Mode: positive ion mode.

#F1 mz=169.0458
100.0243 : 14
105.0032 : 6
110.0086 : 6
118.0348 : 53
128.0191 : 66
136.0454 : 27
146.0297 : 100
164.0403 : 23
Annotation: Probably not a sample metabolite as such: magnesium adduct ion, MgC5H9N2O3+. Elutes at 0.6 min.

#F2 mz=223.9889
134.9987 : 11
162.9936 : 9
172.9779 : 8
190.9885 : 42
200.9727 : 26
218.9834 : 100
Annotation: Reads as metal adduct ion. Elutes at 0.6 min.

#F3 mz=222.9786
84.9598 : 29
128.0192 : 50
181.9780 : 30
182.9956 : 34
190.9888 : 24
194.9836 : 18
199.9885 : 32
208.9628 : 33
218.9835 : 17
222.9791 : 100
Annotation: Reads as inorganic or metal-containing ion. A better scan would help confirm this. Elutes at 0.6 min.

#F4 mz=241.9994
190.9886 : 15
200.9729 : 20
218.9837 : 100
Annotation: Reads as inorganic or metal-containing ion. Elutes at 0.6 min.

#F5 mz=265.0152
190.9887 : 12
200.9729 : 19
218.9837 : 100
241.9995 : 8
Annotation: Reads as metal adduct ion. Elutes at 0.6 min.

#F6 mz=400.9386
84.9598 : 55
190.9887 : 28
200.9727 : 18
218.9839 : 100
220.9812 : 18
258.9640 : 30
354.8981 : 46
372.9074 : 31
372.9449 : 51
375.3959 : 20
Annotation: Reads as inorganic or metal-containing ion. Elutes at 0.6 min.

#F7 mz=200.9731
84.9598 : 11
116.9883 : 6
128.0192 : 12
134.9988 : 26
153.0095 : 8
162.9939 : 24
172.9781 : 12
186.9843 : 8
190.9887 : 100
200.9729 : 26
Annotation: Probably not a sample metabolite as such: calcium adduct ion, CaC8H3NO3+. A better scan would help confirm this. Elutes at 0.6 min.

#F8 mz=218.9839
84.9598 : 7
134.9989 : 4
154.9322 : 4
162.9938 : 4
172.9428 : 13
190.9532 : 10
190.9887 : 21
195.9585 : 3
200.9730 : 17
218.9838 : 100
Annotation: Reads as inorganic or metal-containing ion. Elutes at 0.6 min.

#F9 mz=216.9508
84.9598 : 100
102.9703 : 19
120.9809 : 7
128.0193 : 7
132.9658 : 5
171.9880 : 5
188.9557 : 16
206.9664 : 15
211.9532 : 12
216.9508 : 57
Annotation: Reads as inorganic or metal-containing ion. Elutes at 0.6 min.

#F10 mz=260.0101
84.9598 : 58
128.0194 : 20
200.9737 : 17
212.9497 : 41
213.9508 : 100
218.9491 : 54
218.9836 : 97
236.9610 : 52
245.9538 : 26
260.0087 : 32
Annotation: Reads as inorganic or metal-containing ion. Elutes at 0.6 min.

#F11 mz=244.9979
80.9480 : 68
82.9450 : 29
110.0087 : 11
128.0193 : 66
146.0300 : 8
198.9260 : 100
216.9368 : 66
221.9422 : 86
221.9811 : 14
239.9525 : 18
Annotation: Reads as inorganic or metal-containing ion. Elutes at 0.6 min.

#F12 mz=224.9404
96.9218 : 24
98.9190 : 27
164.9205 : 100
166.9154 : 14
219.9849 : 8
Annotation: Reads as inorganic or metal-containing ion. Elutes at 0.6 min.

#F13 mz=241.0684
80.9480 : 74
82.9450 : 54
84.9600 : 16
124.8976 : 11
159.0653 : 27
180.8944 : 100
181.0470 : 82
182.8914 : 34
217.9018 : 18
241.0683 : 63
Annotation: The ion is C9H14NaO6+. A better scan would help confirm this. Much of the strong signal is not assigned to this ion. Elutes at 0.6 min.

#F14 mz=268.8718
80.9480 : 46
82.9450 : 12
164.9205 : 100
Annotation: Reads as inorganic or metal-containing ion. Elutes at 0.6 min.

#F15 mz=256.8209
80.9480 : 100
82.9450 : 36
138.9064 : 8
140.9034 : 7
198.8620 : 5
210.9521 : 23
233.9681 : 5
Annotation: Reads as inorganic or metal-containing ion. Elutes at 0.7 min.

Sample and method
Source given for the study: environmental samples
Acquired on: Q Exactive
Method: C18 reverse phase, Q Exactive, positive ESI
Extract: solid phase extraction (PPL), methanol
Material: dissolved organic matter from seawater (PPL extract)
Study: Lab ETNP 2017 and 2018
MassIVE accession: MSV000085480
